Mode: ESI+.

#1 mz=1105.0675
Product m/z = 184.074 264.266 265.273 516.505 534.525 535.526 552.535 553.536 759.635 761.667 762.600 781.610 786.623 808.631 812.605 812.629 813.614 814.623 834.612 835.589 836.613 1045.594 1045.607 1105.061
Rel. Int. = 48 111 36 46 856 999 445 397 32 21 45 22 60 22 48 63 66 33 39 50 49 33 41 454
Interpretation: Tentative composition C70H139N2O6+. What was isolated is the M+1 isotope of that ion. Elutes at 437 s.

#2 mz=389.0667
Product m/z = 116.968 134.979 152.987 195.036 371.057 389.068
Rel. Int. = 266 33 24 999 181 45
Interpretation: Possibly a dimer of the ion at 195.036. Losses from the precursor: H2O to 371.057. Tentative formulas, best first: C13H18N4O6PS+ (score 0.11, explains 91%). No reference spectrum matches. Elutes at 652 s.

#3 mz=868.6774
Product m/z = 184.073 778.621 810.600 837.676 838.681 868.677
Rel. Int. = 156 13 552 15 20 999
assignment = - - [C44H86NNaO8P+ loss of C4H10] - - [C48H96NNaO8P+ (precursor)]
Interpretation: Tentatively the lipid PC 40:0 (C48H96NO8P, [M+Na]+). Elutes at 500 s.

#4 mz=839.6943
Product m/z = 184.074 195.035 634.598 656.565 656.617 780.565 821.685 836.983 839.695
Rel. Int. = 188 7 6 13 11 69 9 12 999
assignment = [C5H15NO4P+] - - - - - [C49H94N2O5P+ loss of H2O] - [C49H96N2O6P+ (precursor)]
Interpretation: Ion C49H96N2O6P+, likely [M+H]+ of C49H95N2O6P; structure open. Elutes at 482 s.

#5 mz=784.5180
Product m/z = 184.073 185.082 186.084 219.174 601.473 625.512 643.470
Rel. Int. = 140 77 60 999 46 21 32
assignment = [C9H12O4+•] [C9H13O4+] - [C15H23O+] [C40H61N2O2+ loss of C8H9NO4] - -
Interpretation: Tentatively Irganox 3114, CC(C)(C)c1cc(Cn2c(=O)n(Cc3cc(C(C)(C)C)c(O)c(C(C)(C)C)c3)c(=O)n(Cc3cc(C(C)(C)C)c(O)c(C(C)(C)C)c3)c2=O)cc(C(C)(C)C)c1O (C48H69N3O6, [M+H]+). Likely class: Benzene and substituted derivatives. Elutes at 346 s.
Ranked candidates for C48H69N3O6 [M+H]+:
  Irganox 3114, CC(C)(C)c1cc(Cn2c(=O)n(Cc3cc(C(C)(C)C)c(O)c(C(C)(C)C)c3)c(=O)n(Cc3cc(C(C)(C)C)c(O)c(C(C)(C)C)c3)c2=O)cc(C(C)(C)C)c1O 59%
  CC(C)(C)c1cc(Cn2c(=O)n(Cc3cc(C(C)(C)C)c(O)c(C(C)(C)C)c3)c(=O)n(Cc3ccc(C(C)(C)C)c(O)c3C(C)(C)C)c2=O)cc(C(C)(C)C)c1O 3%
  other 38%

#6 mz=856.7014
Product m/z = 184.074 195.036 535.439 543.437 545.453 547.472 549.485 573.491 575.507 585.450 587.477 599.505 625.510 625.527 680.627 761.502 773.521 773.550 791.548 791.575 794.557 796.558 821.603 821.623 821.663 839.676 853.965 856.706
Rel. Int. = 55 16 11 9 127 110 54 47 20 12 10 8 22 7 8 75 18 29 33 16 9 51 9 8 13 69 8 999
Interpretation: Losses from the precursor: NH3 to 839.676, H2O + NH3 to 821.663. No confident formula. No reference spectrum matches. Elutes at 561 s.

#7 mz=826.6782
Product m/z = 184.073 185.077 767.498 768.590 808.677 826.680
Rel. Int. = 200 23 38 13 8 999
assignment = [C5H15NO4P+] - - - - [C47H93N3O6P+ (precursor)]
Interpretation: Ion C47H93N3O6P+, likely [M+NH4]+ of C47H89N2O6P; structure open. Elutes at 459 s.

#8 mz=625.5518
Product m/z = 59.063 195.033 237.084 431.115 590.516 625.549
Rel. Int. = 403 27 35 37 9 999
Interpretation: Composition C37H73N2O5+; not identified further. Another ion of the same compound would help confirm this. Elutes at 455 s.

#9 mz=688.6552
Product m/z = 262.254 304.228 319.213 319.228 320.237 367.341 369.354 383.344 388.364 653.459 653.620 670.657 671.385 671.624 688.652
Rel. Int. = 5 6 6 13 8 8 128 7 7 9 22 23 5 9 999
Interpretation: Losses from the precursor: H2O + NH3 to 653.620. Tentative formulas, best first: C45H86NO3+ (score 0.16, explains 64%). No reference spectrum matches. Elutes at 552 s.

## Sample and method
Organism or sample type: Homo sapiens
This injection: treatment: before aromatase inhibitor therapy; material: serum; time: baseline; clinical group: no significant arthralgia, stayed on therapy; method: positive mode
Study: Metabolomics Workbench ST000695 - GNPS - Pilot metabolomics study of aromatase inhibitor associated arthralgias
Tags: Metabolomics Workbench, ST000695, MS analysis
